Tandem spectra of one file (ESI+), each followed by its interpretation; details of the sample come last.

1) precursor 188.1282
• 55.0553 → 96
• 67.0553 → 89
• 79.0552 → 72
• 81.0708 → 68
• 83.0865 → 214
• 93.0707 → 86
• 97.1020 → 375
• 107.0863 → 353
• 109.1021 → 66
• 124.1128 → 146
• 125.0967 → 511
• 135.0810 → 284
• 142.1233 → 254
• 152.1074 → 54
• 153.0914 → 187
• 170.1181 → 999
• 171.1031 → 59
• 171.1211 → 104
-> Tentatively 9-amino-9-oxononanoic acid, NC(=O)CCCCCCCC(=O)O (C9H17NO3, [M+H]+). Likely class: Fatty Acyls. Estimated probability 0.52. RT 14.8 min.
Chance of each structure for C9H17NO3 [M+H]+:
9-amino-9-oxononanoic acid, NC(=O)CCCCCCCC(=O)O (0.52)
8-amino-7-oxononanoic acid, CC(N)C(=O)CCCCCC(=O)O (0.07)
8-amino-2-methyl-8-oxooctanoic acid, CC(CCCCCC(N)=O)C(=O)O (0.05)
other (0.36)
Fragment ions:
55.0553: C4H7+ (loss of C5H11NO3)
67.0553: C5H7+ (loss of C4H11NO3)
79.0552: C6H7+ (loss of C3H11NO3)
81.0708: C6H9+ (loss of C3H9NO3)
83.0865: C6H11+ (loss of C3H7NO3)
93.0707: C7H9+ (loss of C2H9NO3)
97.1020: C7H13+ (loss of C2H5NO3)
107.0863: C8H11+ (loss of CH7NO3)
109.1021: C8H13+ (loss of CH5NO3)
124.1128: C8H14N+ (loss of CH2O2 + H2O)
135.0810: C9H11O+ (loss of 2 H2O + NH3)
142.1233: C8H16NO+ (loss of CH2O2)
152.1074: C9H14NO+ (loss of 2 H2O)
153.0914: C9H13O2+ (loss of H2O + NH3)
170.1181: C9H16NO2+ (loss of H2O)
171.1031: C9H15O3+ (loss of NH3)

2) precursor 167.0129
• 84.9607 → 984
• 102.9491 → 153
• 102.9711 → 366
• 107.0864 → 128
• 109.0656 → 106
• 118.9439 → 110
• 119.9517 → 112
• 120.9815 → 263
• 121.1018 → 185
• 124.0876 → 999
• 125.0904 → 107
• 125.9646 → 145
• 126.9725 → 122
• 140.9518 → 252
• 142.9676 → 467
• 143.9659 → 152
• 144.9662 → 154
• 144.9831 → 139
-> Likely inorganic or metal-containing ion. Estimated probability 0.80. RT 14.8 min.

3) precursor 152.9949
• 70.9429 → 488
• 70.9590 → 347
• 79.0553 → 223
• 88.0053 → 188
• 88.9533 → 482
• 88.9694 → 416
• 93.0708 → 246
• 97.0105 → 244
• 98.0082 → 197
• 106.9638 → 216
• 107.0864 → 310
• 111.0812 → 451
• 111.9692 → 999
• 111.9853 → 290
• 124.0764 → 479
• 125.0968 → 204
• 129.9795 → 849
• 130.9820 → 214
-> Likely inorganic or metal-containing ion. A better scan would help confirm this. Estimated probability 0.78. RT 14.8 min.

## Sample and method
Source given for the study: environmental samples
Preparation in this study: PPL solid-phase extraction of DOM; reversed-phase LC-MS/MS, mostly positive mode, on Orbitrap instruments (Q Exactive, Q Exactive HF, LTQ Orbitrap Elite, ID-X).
Sample metadata: extract: PPL solid-phase extraction; material: algae extract; method: laboratory 12
Title: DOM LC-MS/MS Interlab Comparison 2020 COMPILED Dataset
